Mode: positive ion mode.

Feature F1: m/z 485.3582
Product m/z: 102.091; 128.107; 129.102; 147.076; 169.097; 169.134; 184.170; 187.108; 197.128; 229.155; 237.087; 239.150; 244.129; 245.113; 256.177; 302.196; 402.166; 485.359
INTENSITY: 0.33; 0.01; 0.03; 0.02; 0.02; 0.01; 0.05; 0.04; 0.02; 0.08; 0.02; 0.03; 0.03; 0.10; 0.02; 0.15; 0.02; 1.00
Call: Tentatively CC1(C)CC(OC(=O)CCC(=O)OC2CC(C)(C)N(CCO)C(C)(C)C2)CC(C)(C)N1CCO or a related isomer (C26H48N2O6, [M+H]+). Confidence 0.51. Retention 1.4 min.
Peak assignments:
  102.091 C5H12NO+
  128.107 C7H14NO+
  129.102 C6H13N2O+
  147.076 C5H11N2O3+
  169.097 C8H13N2O2+
  169.134 C9H17N2O+
  184.170 C11H22NO+
  187.108 C8H15N2O3+
  197.128 C10H17N2O2+
  229.155 C11H21N2O3+
  237.087 C11H13N2O4+
  245.113 C10H17N2O5+
  302.196 C15H28NO5+
  485.359 C26H49N2O6+ precursor
Possible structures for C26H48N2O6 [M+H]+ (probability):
  CC1(C)CC(OC(=O)CCC(=O)OC2CC(C)(C)N(CCO)C(C)(C)C2)CC(C)(C)N1CCO, p=0.20
  CCON1C(C)(C)CC(OC(=O)CCC(=O)OC2CC(C)(C)N(OCC)C(C)(C)C2)CC1(C)C, p=0.04
  something else, p=0.76

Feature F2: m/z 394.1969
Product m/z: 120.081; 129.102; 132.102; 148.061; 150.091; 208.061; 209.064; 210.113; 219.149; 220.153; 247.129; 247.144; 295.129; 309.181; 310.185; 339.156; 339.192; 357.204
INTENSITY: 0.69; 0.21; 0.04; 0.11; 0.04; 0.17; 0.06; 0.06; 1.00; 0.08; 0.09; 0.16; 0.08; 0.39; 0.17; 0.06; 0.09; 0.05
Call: Tentatively Phe-Val-Glu, CC(C)C(NC(=O)C(N)Cc1ccccc1)C(=O)NC(CCC(=O)O)C(=O)O or a related isomer (C19H27N3O6, [M+H]+). Confidence 0.51. Retention 1.4 min.
Peak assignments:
  120.081 C8H10N+
  129.102 C6H13N2O+
  132.102 C6H14NO2+
  148.061 C5H10NO4+
  150.091 C9H12NO+
  208.061 C10H10NO4+
  210.113 C11H16NO3+
  219.149 C13H19N2O+
  247.129 C10H19N2O5+
  247.144 C14H19N2O2+
  295.129 C14H19N2O5+ loss of C5H9NO
  309.181 C16H25N2O4+ loss of C3H3NO2
  339.156 C16H23N2O6+ loss of C3H5N
  339.192 C17H27N2O5+ loss of C2HNO
Possible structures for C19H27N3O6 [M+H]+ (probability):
  Phe-Val-Glu, CC(C)C(NC(=O)C(N)Cc1ccccc1)C(=O)NC(CCC(=O)O)C(=O)O, p=0.08
  Val-Phe-Glu, CC(C)C(N)C(=O)NC(Cc1ccccc1)C(=O)NC(CCC(=O)O)C(=O)O, p=0.06
  something else, p=0.86

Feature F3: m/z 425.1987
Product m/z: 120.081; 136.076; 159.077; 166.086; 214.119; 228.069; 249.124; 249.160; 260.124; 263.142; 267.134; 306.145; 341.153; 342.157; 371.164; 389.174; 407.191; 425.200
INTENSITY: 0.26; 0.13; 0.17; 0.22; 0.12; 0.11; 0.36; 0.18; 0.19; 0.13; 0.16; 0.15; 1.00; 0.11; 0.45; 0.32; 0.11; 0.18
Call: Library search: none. Formula: undetermined. Fragments with one fitting formula: 166.086 C9H12NO2+, 159.077 C6H11N2O3+, 136.076 C8H10NO+, 120.081 C8H10N+. Often a marker: 120.081 (phenylalanine immonium); isomers are possible. Retention 1.5 min.

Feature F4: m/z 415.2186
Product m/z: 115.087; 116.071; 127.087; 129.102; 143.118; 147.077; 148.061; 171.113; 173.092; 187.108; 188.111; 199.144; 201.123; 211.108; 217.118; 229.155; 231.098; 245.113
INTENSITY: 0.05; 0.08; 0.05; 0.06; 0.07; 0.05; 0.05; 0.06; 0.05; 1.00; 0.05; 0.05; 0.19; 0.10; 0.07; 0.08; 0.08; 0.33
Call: Ion formula probably C18H31N4O7+. This ion alone may not settle the call. Confidence 0.72. Retention 1.5 min.
Peak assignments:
  115.087 C5H11N2O+
  116.071 C5H10NO2+
  127.087 C6H11N2O+
  129.102 C6H13N2O+
  143.118 C7H15N2O+
  147.077 C5H11N2O3+
  148.061 C5H10NO4+
  171.113 C8H15N2O2+
  173.092 C7H13N2O3+
  187.108 C8H15N2O3+
  199.144 C10H19N2O2+
  201.123 C9H17N2O3+
  211.108 C10H15N2O3+
  217.118 C9H17N2O4+
  229.155 C11H21N2O3+
  231.098 C9H15N2O5+
  245.113 C10H17N2O5+

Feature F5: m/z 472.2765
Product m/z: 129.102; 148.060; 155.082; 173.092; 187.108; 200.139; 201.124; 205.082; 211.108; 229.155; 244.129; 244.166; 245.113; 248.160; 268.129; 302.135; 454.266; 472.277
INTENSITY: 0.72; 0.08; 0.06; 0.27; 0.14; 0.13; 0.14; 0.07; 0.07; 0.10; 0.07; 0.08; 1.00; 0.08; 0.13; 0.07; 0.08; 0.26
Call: Likely formula C21H37N5O7 ([M+H]+, ion C21H38N5O7+). Confidence 0.79. Retention 1.5 min.
Peak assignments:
  129.102 C6H13N2O+
  148.060 C5H10NO4+
  155.082 C7H11N2O2+
  173.092 C7H13N2O3+
  187.108 C8H15N2O3+
  200.139 C9H18N3O2+
  201.124 C9H17N2O3+
  205.082 C7H13N2O5+
  211.108 C10H15N2O3+
  229.155 C11H21N2O3+
  244.129 C10H18N3O4+
  244.166 C11H22N3O3+
  245.113 C10H17N2O5+
  248.160 C10H22N3O4+
  268.129 C12H18N3O4+
  302.135 C12H20N3O6+
  454.266 C21H36N5O6+ loss of H2O
  472.277 C21H38N5O7+ precursor

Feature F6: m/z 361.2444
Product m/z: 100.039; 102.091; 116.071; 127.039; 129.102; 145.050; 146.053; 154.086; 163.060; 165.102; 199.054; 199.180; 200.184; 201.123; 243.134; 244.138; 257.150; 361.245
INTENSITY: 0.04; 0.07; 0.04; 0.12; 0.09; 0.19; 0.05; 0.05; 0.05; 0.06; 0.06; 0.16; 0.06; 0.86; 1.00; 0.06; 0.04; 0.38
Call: Likely CC(=O)N(O)CCCCCNC(=O)CCC(=O)N(O)CCCCCN (C16H32N4O5, [M+H]+). Likely class: Fatty Acyls. Confidence 0.72. Retention 1.5 min.
Peak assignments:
  100.039 C4H6NO2+
  102.091 C5H12NO+
  116.071 C5H10NO2+
  127.039 C6H7O3+
  129.102 C6H13N2O+
  145.050 C6H9O4+
  154.086 C8H12NO2+
  163.060 C6H11O5+
  165.102 C9H13N2O+
  199.180 C11H23N2O+
  201.123 C9H17N2O3+
  243.134 C11H19N2O4+
  361.245 C16H33N4O5+ precursor
Possible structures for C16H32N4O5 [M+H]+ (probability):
  CC(=O)N(O)CCCCCNC(=O)CCC(=O)N(O)CCCCCN, p=0.72
  something else, p=0.28

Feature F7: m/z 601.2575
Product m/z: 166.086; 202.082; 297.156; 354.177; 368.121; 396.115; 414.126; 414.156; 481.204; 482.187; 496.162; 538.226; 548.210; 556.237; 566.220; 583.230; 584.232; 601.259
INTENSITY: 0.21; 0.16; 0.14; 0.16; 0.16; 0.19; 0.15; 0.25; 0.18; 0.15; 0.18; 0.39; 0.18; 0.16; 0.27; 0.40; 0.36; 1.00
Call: Likely formula C23H36N8O11 ([M+H]+, ion C23H37N8O11+). A better scan would help confirm this. Confidence 0.86. Retention 1.6 min.
Peak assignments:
  166.086 C9H12NO2+
  202.082 C7H12N3O4+
  297.156 C13H21N4O4+
  368.121 C14H18N5O7+
  396.115 C15H18N5O8+
  414.126 C15H20N5O9+
  481.204 C20H29N6O8+
  538.226 C22H32N7O9+ loss of CH5NO2
  548.210 C23H30N7O9+ loss of 2 H2O + NH3
  556.237 C22H34N7O10+ loss of CH3NO
  566.220 C23H32N7O10+ loss of H2O + NH3
  584.232 C23H34N7O11+ loss of NH3
  601.259 C23H37N8O11+ precursor

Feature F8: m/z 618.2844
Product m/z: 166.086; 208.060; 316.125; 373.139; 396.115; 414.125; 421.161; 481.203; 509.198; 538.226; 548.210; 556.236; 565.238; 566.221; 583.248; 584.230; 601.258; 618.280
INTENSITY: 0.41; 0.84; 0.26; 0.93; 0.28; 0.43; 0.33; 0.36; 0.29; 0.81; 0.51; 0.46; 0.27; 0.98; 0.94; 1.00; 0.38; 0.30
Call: Ion formula probably C23H40N9O11+. Confidence 0.67. Retention 1.6 min.
Peak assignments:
  166.086 C9H12NO2+
  208.060 C10H10NO4+
  316.125 C11H18N5O6+
  396.115 C15H18N5O8+
  414.125 C15H20N5O9+
  481.203 C20H29N6O8+
  509.198 C21H29N6O9+
  538.226 C22H32N7O9+ loss of CH8N2O2
  556.236 C22H34N7O10+ loss of CH6N2O
  565.238 C23H33N8O9+ loss of 2 H2O + NH3
  583.248 C23H35N8O10+ loss of H2O + NH3
  601.258 C23H37N8O11+ loss of NH3
  618.280 C23H40N9O11+ precursor

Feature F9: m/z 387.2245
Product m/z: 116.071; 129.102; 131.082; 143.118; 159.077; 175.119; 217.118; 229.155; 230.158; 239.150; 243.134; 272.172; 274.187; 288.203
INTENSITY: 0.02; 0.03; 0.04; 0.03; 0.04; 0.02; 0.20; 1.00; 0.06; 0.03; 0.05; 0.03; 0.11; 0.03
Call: Likely formula C17H30N4O6 ([M+H]+, ion C17H31N4O6+). Confidence 0.83. Retention 1.6 min.
Peak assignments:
  131.082 C5H11N2O2+
  217.118 C9H17N2O4+
  229.155 C11H21N2O3+
  243.134 C11H19N2O4+

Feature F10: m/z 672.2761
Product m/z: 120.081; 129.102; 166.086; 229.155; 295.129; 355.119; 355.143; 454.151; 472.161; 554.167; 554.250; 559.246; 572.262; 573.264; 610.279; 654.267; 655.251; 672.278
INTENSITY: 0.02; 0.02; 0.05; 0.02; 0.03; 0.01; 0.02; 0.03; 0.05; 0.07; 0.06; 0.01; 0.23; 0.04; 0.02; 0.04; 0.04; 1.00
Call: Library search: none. Formula candidates: C32H37F3N7O6+, score 0.57; C33H42N3O12+, score 0.41. If right, neutral C32H36F3N7O6, [M+H]+. If C32H37F3N7O6+: peaks explained: 655.251 C32H34F3N6O6+, 654.267 C32H35F3N7O5+, 610.279 C30H37FN7O6+, 229.155 C11H21N2O3+, 166.086 C9H12NO2+, 129.102 C6H13N2O+, 120.081 C8H10N+. Mass differences fit NH3 to 655.251, H2O to 654.267. Retention 1.6 min.

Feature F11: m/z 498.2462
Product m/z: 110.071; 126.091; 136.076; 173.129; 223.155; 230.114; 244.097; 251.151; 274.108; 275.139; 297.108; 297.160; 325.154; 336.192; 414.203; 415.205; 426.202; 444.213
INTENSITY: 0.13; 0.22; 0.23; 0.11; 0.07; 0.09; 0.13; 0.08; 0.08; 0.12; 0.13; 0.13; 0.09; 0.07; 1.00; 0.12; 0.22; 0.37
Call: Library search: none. Formula: undetermined. Fragments with one fitting formula: 173.129 C8H17N2O2+, 136.076 C8H10NO+, 126.091 C7H12NO+, 110.071 C5H8N3+. Often a marker: 136.076 (tyrosine immonium); isomers are possible. Retention 1.7 min.

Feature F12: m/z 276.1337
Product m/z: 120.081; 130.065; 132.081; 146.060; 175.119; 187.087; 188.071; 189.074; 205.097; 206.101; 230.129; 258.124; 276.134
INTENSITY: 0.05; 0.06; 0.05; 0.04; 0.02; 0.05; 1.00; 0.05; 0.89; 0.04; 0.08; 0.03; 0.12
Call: Likely Alanyl-tryptophan, CC(N)C(=O)NC(Cc1c[nH]c2ccccc12)C(=O)O or a close isomer (C14H17N3O3, [M+H]+). Likely class: Carboxylic acids and derivatives. Confidence 0.73. Retention 1.7 min.
Peak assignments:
  120.081 C8H10N+
  130.065 C9H8N+
  132.081 C9H10N+
  187.087 C11H11N2O+ loss of C3H7NO2
  188.071 C11H10NO2+ loss of C3H8N2O
  205.097 C11H13N2O2+ loss of C3H5NO
  230.129 C13H16N3O+ loss of CH2O2
  276.134 C14H18N3O3+ precursor
Possible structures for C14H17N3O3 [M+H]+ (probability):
  Alanyl-tryptophan, CC(N)C(=O)NC(Cc1c[nH]c2ccccc12)C(=O)O, p=0.73
  something else, p=0.27

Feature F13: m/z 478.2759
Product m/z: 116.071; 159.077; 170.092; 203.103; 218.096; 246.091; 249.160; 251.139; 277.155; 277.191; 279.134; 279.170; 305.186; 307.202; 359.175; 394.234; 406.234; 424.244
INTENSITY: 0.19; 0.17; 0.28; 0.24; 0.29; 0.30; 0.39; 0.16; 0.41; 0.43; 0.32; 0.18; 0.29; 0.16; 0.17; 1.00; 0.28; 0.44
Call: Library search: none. Formula: undetermined. Mass differences fit 3 H2O to 424.244. Fragments with one fitting formula: 170.092 C7H12N3O2+, 159.077 C6H11N2O3+, 116.071 C5H10NO2+. Retention 1.7 min.

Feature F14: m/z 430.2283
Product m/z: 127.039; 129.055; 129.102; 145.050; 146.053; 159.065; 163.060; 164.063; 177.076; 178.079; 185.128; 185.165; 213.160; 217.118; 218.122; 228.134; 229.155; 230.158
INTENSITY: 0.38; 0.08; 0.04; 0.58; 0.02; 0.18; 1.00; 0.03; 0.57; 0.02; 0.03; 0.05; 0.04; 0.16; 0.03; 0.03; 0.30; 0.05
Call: Ion formula probably C17H36NO11+. Confidence 0.51. Retention 1.7 min.
Peak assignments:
  127.039 C6H7O3+
  129.055 C6H9O3+
  145.050 C6H9O4+
  159.065 C7H11O4+
  163.060 C6H11O5+
  177.076 C7H13O5+

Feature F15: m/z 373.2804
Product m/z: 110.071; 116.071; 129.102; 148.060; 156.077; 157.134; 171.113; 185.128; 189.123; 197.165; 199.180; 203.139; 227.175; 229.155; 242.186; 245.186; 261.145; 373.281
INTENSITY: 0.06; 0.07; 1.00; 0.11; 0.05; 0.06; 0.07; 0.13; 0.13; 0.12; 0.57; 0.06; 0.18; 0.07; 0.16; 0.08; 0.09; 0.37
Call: Tentatively Leu-Lys-Leu, CC(C)CC(N)C(=O)NC(CCCCN)C(=O)NC(CC(C)C)C(=O)O or a related isomer (C18H36N4O4, [M+H]+). Confidence 0.52. Retention 1.7 min.
Peak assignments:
  110.071 C5H8N3+
  116.071 C5H10NO2+
  129.102 C6H13N2O+
  148.060 C5H10NO4+
  156.077 C6H10N3O2+
  157.134 C8H17N2O+
  171.113 C8H15N2O2+
  185.128 C9H17N2O2+
  189.123 C8H17N2O3+
  197.165 C11H21N2O+
  199.180 C11H23N2O+
  203.139 C9H19N2O3+
  227.175 C12H23N2O2+
  229.155 C11H21N2O3+
  242.186 C12H24N3O2+
  245.186 C12H25N2O3+
  373.281 C18H37N4O4+ precursor

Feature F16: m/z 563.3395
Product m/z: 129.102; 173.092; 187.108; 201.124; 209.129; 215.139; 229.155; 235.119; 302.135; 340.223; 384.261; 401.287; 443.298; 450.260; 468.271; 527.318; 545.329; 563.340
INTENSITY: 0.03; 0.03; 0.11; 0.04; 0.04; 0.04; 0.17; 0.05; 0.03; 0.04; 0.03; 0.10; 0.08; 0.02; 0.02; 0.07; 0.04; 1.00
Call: Likely formula C24H46N6O9 ([M+H]+, ion C24H47N6O9+). A better scan would help confirm this. Confidence 0.90. Retention 1.8 min.
Peak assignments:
  129.102 C6H13N2O+
  173.092 C7H13N2O3+
  187.108 C8H15N2O3+
  201.124 C9H17N2O3+
  209.129 C11H17N2O2+
  215.139 C10H19N2O3+
  229.155 C11H21N2O3+
  235.119 C11H15N4O2+
  302.135 C12H20N3O6+
  340.223 C17H30N3O4+
  384.261 C18H34N5O4+
  401.287 C18H37N6O4+
  443.298 C20H39N6O5+
  450.260 C23H36N3O6+
  468.271 C23H38N3O7+ loss of CH9N3O2
  527.318 C24H43N6O7+ loss of 2 H2O
  545.329 C24H45N6O8+ loss of H2O
  563.340 C24H47N6O9+ precursor

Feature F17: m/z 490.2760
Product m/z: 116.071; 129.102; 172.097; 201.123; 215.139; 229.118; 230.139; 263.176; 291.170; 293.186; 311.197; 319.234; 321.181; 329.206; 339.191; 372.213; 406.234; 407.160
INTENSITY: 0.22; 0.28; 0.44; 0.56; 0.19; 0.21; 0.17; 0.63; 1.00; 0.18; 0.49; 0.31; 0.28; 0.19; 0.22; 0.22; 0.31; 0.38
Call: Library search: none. Formula: undetermined. Fragments with one fitting formula: 172.097 C8H14NO3+, 129.102 C6H13N2O+, 116.071 C5H10NO2+. Retention 1.8 min.

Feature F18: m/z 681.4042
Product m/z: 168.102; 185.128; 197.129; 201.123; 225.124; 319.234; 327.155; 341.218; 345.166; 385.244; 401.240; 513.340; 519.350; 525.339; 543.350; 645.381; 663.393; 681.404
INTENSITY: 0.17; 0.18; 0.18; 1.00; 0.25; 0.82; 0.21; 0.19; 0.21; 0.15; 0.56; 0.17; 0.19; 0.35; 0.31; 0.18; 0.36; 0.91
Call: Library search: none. Formula: undetermined. Mass differences fit H2O to 663.393, C6H10O5 to 519.350. Retention 1.8 min.

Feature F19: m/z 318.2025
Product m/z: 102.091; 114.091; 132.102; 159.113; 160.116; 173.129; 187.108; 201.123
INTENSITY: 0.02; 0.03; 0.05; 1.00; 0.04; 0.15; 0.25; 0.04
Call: Likely formula C14H27N3O5 ([M+H]+, ion C14H28N3O5+). Likely class: Carboxylic acids and derivatives. Confidence 1.00. Retention 1.8 min.
Peak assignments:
  132.102 C6H14NO2+
  159.113 C7H15N2O2+
  173.129 C8H17N2O2+
  187.108 C8H15N2O3+
  201.123 C9H17N2O3+
Possible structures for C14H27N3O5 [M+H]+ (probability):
  Ser-Val-Leu, CC(C)CC(NC(=O)C(NC(=O)C(N)CO)C(C)C)C(=O)O, p=0.25
  Ser-Val-Ile, CCC(C)C(NC(=O)C(NC(=O)C(N)CO)C(C)C)C(=O)O, p=0.12
  something else, p=0.63

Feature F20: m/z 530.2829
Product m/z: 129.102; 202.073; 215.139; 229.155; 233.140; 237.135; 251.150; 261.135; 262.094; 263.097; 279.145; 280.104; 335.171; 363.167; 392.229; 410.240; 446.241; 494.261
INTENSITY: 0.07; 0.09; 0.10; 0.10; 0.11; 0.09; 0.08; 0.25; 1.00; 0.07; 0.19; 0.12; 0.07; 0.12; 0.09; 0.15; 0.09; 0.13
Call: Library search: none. Formula: undetermined. Mass differences fit 2 H2O to 494.261. Fragments with one fitting formula: 129.102 C6H13N2O+. Retention 1.9 min.

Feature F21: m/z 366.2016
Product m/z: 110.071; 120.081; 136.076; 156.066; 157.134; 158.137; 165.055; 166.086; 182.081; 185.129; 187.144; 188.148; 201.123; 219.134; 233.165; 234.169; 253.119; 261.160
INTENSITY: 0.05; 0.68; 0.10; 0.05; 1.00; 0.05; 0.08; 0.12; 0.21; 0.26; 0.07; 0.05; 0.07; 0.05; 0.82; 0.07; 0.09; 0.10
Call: Tentatively Leu-Ser-Phe, CC(C)CC(N)C(=O)NC(CO)C(=O)NC(Cc1ccccc1)C(=O)O or a related isomer (C18H27N3O5, [M+H]+). Likely class: Polypeptides. Confidence 0.51. Retention 1.9 min.
Peak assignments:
  110.071 C5H8N3+
  120.081 C8H10N+
  136.076 C8H10NO+
  156.066 C7H10NO3+
  157.134 C8H17N2O+
  165.055 C9H9O3+
  166.086 C9H12NO2+
  182.081 C9H12NO3+
  185.129 C9H17N2O2+
  187.144 C9H19N2O2+
  201.123 C9H17N2O3+
  219.134 C9H19N2O4+
  233.165 C14H21N2O+
  253.119 C12H17N2O4+
  261.160 C15H21N2O2+

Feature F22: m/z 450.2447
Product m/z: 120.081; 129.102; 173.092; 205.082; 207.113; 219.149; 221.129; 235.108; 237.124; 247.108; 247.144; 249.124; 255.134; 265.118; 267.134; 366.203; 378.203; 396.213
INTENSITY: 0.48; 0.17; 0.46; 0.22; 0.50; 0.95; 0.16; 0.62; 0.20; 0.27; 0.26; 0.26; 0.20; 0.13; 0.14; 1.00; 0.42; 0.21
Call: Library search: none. Formula candidates: C19H36N3O9+, score 0.20. Mass differences fit 3 H2O to 396.213. Fragments with one fitting formula: 173.092 C7H13N2O3+, 129.102 C6H13N2O+, 120.081 C8H10N+. Often a marker: 120.081 (phenylalanine immonium); isomers are possible. Retention 1.9 min.

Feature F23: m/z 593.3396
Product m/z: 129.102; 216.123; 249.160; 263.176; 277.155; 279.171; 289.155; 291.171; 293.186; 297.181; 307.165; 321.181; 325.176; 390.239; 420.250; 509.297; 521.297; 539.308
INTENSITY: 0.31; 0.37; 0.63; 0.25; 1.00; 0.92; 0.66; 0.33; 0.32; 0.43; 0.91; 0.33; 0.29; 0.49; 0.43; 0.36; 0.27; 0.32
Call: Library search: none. Formula candidates: C26H49N4O11+, score 0.14. Mass differences fit 3 H2O to 539.308. Fragments with one fitting formula: 129.102 C6H13N2O+. Retention 1.9 min.

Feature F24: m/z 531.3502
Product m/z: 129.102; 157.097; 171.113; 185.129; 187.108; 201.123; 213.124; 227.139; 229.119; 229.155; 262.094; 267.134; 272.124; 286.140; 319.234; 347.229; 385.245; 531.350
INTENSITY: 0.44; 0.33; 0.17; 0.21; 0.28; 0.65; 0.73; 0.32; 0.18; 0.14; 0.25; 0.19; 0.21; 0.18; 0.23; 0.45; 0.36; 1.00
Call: Likely formula C24H46N6O7 ([M+H]+, ion C24H47N6O7+). A better scan would help confirm this. Confidence 0.89. Retention 1.9 min.
Peak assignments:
  129.102 C6H13N2O+
  157.097 C7H13N2O2+
  171.113 C8H15N2O2+
  185.129 C9H17N2O2+
  187.108 C8H15N2O3+
  201.123 C9H17N2O3+
  213.124 C10H17N2O3+
  227.139 C11H19N2O3+
  229.119 C10H17N2O4+
  229.155 C11H21N2O3+
  262.094 C11H12N5O3+
  267.134 C13H19N2O4+
  272.124 C11H18N3O5+
  286.140 C12H20N3O5+
  319.234 C14H31N4O4+
  347.229 C15H31N4O5+
  385.245 C18H33N4O5+
  531.350 C24H47N6O7+ precursor

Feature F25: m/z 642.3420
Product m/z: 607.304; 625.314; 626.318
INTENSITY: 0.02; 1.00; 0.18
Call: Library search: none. Formula candidates: C39H48NO7+, score 0.65. Mass differences fit NH3 to 625.314. Retention 2.0 min.

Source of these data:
Mass spectrometer: Q Exactive
Study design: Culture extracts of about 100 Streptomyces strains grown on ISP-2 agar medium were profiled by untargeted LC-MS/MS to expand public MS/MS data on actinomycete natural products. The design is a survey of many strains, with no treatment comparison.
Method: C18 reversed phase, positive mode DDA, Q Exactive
Run type: pooled QC
Data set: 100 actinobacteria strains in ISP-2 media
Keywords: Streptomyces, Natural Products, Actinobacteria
